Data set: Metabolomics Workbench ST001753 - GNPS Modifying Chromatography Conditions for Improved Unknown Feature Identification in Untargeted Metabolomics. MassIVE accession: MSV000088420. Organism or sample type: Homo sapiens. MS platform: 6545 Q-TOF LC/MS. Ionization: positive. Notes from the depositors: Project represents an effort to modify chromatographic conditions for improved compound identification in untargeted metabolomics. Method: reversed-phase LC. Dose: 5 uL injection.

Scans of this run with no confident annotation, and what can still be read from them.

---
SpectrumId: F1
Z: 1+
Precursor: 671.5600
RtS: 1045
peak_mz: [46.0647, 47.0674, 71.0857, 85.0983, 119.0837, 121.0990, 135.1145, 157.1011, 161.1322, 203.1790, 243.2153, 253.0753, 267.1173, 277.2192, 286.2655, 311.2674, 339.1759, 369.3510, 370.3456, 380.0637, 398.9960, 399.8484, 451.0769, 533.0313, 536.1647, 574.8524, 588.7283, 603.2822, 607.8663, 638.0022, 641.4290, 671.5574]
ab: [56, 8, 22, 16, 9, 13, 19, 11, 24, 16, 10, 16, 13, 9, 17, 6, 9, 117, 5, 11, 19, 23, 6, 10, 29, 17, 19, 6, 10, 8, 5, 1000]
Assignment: Tentative composition C43H75O5+.

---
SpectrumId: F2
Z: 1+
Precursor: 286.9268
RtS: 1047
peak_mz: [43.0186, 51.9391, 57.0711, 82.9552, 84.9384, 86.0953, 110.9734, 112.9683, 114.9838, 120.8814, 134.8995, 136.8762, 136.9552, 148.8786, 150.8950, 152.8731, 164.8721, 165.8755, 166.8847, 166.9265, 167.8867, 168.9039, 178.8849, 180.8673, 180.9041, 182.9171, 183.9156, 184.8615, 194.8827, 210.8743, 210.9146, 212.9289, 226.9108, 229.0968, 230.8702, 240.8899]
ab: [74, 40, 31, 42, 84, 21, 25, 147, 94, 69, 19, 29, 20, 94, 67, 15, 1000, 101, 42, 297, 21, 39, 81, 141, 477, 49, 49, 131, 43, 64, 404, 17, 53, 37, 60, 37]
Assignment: Reads as inorganic or metal-containing ion.

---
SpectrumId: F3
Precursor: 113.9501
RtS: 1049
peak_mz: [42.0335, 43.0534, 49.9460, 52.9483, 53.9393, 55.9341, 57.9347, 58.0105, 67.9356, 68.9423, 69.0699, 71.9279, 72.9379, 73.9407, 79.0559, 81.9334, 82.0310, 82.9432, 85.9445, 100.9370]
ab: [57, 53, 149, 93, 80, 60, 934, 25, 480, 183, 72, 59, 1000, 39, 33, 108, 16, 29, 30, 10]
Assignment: Reads as inorganic or metal-containing ion.

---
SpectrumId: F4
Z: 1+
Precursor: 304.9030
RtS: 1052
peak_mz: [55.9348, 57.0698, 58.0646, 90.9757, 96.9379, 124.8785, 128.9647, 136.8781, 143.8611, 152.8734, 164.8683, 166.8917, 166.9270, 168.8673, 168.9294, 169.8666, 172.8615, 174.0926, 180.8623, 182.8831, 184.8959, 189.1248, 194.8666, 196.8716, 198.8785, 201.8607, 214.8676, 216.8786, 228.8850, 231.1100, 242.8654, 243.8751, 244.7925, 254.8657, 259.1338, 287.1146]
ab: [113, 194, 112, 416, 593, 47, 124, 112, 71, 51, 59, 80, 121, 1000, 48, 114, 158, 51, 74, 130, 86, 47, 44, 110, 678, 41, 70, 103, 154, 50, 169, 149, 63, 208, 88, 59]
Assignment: Reads as inorganic or metal-containing ion.

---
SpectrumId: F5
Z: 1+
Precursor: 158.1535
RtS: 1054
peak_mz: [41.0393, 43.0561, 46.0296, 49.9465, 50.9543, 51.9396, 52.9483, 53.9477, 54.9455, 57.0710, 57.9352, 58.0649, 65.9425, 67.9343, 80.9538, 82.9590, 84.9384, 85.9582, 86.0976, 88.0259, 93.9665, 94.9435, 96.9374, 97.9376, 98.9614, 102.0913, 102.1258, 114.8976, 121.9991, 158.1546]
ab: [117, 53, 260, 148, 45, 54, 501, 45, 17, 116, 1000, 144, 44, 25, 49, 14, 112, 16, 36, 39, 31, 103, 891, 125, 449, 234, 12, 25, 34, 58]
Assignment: Tentative composition C9H20NO+. The call may need more than this one scan. Much of the strong signal is not assigned to this ion.

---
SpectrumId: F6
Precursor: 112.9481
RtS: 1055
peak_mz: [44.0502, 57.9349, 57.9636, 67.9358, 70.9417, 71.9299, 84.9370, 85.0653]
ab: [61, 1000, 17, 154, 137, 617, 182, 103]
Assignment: Reads as inorganic or metal-containing ion.

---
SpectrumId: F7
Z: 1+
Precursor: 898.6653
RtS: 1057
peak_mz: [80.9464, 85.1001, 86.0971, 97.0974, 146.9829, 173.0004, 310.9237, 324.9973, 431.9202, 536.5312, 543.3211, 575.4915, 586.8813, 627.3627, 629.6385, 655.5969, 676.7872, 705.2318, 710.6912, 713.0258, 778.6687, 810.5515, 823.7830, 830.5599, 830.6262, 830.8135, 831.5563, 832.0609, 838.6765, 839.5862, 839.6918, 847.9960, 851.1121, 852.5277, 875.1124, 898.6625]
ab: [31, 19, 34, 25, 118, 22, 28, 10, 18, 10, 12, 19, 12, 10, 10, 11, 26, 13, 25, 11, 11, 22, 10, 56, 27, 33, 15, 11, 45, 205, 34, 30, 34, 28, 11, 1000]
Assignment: A weak lead: PC O-44:6, C52H94NO7P, [M+Na]+.
Annotated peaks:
  898.6625 precursor
  839.5862 C49H85NaO7P+ (loss of C3H9N)
  655.5969 C42H80NaO3+
  543.3211 C30H49NaO5P+
  173.0004 C6H6O4P+
  146.9829 C4H4O4P+
  86.0971 C5H12N+
  85.1001 C6H13+

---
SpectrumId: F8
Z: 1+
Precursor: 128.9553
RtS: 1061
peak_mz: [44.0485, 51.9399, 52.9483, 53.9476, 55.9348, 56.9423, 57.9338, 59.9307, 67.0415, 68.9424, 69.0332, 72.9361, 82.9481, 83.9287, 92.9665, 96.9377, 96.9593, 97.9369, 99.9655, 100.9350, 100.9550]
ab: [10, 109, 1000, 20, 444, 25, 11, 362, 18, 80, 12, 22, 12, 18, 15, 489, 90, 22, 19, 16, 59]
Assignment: Reads as inorganic or metal-containing ion.

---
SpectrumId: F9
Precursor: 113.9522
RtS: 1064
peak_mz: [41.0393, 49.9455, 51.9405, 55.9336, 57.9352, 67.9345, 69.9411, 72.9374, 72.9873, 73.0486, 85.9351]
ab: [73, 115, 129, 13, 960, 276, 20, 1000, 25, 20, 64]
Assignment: Reads as inorganic or metal-containing ion.

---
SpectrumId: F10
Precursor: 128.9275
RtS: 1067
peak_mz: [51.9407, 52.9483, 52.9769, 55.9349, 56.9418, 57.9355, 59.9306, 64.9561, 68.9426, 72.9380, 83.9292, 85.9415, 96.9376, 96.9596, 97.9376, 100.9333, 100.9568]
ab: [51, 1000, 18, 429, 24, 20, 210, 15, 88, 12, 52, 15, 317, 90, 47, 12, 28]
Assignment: Reads as inorganic or metal-containing ion.

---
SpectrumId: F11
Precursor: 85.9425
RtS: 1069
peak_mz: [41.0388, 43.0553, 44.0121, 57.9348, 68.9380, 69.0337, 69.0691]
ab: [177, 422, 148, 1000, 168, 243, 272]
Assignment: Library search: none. Formula: undetermined.

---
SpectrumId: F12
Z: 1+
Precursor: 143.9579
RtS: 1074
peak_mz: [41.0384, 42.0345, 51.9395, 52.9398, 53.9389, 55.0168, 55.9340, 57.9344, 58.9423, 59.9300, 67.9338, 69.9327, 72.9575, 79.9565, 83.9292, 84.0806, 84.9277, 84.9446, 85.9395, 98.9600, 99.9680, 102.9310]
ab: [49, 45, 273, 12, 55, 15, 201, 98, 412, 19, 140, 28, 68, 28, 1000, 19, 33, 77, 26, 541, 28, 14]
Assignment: Reads as inorganic or metal-containing ion.

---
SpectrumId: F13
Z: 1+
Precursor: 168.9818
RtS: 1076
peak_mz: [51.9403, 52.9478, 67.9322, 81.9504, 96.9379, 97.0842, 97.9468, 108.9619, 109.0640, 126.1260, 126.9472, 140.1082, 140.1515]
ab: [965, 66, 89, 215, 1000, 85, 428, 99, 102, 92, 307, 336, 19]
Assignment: Reads as inorganic or metal-containing ion.

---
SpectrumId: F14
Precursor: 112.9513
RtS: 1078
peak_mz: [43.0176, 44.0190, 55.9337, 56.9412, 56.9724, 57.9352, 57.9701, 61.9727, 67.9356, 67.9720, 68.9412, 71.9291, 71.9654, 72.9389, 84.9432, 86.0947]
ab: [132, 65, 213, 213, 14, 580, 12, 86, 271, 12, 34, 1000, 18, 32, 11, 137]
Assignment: Reads as inorganic or metal-containing ion.

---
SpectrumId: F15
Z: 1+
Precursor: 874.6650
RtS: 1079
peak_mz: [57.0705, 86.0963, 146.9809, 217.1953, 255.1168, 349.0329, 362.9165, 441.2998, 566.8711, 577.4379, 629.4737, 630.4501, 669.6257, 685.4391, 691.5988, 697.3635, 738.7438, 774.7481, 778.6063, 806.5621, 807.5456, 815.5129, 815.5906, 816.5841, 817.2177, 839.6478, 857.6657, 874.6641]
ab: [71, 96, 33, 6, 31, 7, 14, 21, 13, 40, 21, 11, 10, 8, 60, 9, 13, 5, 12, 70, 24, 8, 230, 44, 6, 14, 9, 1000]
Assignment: A weak lead: PC O-42:4, C50H94NO7P, [M+Na]+.
Annotated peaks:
  874.6641 precursor
  816.5841 C46H84NNaO7P+ (loss of C4H10)
  815.5906 C47H85NaO7P+ (loss of C3H9N)
  630.4501 C34H65NO7P+
  577.4379 C35H62O4P+
  441.2998 C28H41O4+
  255.1168 C20H15+
  146.9809 C2H5NaO4P+
  86.0963 C5H12N+
  57.0705 C4H9+

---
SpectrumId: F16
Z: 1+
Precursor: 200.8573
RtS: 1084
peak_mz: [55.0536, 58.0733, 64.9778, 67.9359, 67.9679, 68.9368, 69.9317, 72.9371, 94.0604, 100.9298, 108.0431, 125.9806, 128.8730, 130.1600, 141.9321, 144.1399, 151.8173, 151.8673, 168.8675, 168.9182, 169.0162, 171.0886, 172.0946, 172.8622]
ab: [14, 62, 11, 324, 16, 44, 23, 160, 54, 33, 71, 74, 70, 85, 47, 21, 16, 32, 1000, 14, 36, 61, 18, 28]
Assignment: Reads as inorganic or metal-containing ion.
